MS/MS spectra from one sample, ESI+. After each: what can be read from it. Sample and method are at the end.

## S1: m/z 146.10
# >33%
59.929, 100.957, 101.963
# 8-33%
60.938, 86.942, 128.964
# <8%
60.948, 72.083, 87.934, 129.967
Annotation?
Likely inorganic or metal-containing ion. tR 1143 s.

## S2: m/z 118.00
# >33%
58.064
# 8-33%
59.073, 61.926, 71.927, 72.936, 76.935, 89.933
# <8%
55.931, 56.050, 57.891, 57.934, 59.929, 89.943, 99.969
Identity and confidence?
Likely inorganic or metal-containing ion. A better scan would help confirm this. tR 1144 s.

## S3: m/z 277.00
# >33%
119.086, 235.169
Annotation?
Likely inorganic or metal-containing ion. A better scan would help confirm this. tR 1144 s.

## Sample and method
Species: Mus musculus
Instrument: ABI Sciex 5600 TripleTOF
Treatment: none (chow diet)
Material: serum
Genotype: Ahr heterozygous (Ahr+/-)
Run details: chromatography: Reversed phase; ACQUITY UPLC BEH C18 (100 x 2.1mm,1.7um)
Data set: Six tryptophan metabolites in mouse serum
